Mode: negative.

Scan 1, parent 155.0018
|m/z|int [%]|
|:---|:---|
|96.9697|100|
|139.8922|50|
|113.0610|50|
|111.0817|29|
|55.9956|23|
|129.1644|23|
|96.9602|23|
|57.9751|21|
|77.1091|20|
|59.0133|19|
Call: By mass alone: 59.0133 C2H3O2-. Eluted at 42.5 min.

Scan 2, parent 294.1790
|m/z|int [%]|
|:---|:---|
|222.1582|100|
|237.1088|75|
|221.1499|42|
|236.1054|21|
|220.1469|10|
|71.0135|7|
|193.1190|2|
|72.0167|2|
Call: The ion is C17H25O4-. What was isolated is the M+1 isotope of that ion. Eluted at 41.9 min.

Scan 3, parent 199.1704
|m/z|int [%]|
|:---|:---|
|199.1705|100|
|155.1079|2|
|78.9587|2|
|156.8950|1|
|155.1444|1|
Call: Likely formula C12H24O2 ([M-H]-, ion C12H23O2-). Eluted at 42.1 min.

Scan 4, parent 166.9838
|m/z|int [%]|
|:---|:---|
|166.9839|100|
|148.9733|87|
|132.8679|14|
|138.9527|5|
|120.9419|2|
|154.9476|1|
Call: Reads as iron adduct ion (FeC3H11O2S-). Eluted at 42.1 min.

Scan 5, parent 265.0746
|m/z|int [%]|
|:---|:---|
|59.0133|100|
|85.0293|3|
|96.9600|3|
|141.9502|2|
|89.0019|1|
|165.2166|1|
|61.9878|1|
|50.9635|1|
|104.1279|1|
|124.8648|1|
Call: By mass alone: 59.0133 C2H3O2-. Candidate ion formulas, none certain: C10H17O6S- (62% of fragment height); C12H14N2O3P- (59% of fragment height). If right, neutral C10H18O6S, [M-H]-. Eluted at 43.8 min.

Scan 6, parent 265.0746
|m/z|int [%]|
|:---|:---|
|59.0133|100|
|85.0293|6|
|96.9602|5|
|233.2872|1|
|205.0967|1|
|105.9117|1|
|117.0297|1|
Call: Candidate ion formulas, none certain: C10H17O6S- (77% of fragment height); C13H14ClN2O2- (65% of fragment height). If right, neutral C10H18O6S, [M-H]-. Under C10H17O6S-: fragment formulas: 96.9602 HO4S-, 85.0293 C4H5O2-, 59.0133 C2H3O2-. Eluted at 44.1 min.

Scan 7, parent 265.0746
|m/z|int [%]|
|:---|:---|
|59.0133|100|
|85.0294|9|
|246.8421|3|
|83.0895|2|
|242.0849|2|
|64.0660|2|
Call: Best ion formula, uncertain: C10H17O6S-. A better scan would help confirm this. Eluted at 42.3 min.

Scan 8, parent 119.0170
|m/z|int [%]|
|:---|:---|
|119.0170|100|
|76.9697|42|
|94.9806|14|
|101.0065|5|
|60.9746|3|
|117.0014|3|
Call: Reads as inorganic or metal-containing ion. Eluted at 42.6 min.

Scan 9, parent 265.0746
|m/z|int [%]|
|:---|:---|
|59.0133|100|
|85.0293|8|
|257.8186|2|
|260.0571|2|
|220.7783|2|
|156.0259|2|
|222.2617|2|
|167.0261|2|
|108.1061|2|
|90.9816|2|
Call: By mass alone: 85.0293 C4H5O2-, 59.0133 C2H3O2-. Candidate ion formulas, none certain: C13H14ClN2O2- (53% of fragment height). Eluted at 42.7 min.

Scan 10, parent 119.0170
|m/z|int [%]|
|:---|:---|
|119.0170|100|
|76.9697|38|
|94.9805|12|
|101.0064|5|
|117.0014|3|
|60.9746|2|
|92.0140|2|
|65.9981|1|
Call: Reads as inorganic or metal-containing ion. Eluted at 42.2 min.

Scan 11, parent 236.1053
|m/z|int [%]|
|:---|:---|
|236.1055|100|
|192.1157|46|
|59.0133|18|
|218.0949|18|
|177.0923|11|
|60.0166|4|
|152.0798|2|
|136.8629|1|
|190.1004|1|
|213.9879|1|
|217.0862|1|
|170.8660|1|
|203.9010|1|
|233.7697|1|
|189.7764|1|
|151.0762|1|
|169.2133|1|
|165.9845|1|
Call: Losses from the precursor: H2O to 218.0949, CO2 to 192.1157. By mass alone: 59.0133 C2H3O2-. Candidate ion formulas, none certain: C9H19NO4P- (59% of fragment height). Eluted at 42.0 min.

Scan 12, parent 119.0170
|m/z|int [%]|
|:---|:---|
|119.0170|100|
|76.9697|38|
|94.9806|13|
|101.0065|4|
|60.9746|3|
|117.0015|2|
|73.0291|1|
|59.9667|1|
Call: Reads as inorganic or metal-containing ion. Eluted at 43.3 min.

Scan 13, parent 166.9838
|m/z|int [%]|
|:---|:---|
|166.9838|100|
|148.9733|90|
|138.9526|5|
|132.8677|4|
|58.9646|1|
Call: Reads as iron adduct ion (FeC3H11O2S-). A better scan would help confirm this. Eluted at 43.1 min.

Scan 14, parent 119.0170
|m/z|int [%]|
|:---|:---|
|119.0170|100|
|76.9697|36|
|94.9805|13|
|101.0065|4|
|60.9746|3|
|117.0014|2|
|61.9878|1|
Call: Reads as inorganic or metal-containing ion. Eluted at 43.9 min.

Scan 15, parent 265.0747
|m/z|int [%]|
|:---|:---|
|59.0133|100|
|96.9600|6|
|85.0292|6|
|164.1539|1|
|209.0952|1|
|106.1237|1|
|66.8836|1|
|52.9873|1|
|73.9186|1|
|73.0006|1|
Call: Candidate ion formulas, none certain: C10H17O6S- (66% of fragment height). If right, neutral C10H18O6S, [M-H]-. Under C10H17O6S-: main product ions: 96.9600 HO4S-, 85.0292 C4H5O2-, 59.0133 C2H3O2-. Eluted at 44.5 min.

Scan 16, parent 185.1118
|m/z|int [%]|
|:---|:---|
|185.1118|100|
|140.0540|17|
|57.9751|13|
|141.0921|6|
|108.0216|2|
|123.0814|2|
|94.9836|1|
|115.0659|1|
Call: Losses from the precursor: C2H7N to 140.0540. Main product ions: 140.0540 C7H10NS-, 57.9751 CNS-. [M-H]- of C9H18N2S; best candidate, uncertain: 3-cyclohexyl-1,1-dimethylthiourea, CN(C)C(=S)NC1CCCCC1. Eluted at 44.1 min.
Ranked candidates for C9H18N2S [M-H]-: 67% 3-cyclohexyl-1,1-dimethylthiourea, CN(C)C(=S)NC1CCCCC1; 33% other

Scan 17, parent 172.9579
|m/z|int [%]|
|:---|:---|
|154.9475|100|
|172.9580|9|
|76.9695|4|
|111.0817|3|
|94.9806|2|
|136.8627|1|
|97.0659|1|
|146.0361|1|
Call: Reads as inorganic or metal-containing ion. Eluted at 42.1 min.

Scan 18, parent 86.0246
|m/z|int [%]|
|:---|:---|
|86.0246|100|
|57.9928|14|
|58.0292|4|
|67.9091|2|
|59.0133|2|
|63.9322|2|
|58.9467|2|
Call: Losses from the precursor: HCN to 59.0133, CO to 58.0292, C2H4 to 57.9928. Assigned ions: 59.0133 C2H3O2-, 58.0292 C2H4NO-, 57.9928 CNO2-. Best ion formula, uncertain: C3H4NO2-. Eluted at 42.0 min.

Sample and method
Organism or sample type: Mus musculus
Instrument: Thermo Exactive Plus Orbitrap
Study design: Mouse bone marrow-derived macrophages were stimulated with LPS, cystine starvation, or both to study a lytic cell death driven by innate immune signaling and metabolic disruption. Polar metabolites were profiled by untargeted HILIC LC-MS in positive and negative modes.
Time: 9 h
Treatment: cystine starvation plus LPS
Method: HILIC, negative mode
Material: bone marrow-derived macrophages
Genotype: wild type
Title: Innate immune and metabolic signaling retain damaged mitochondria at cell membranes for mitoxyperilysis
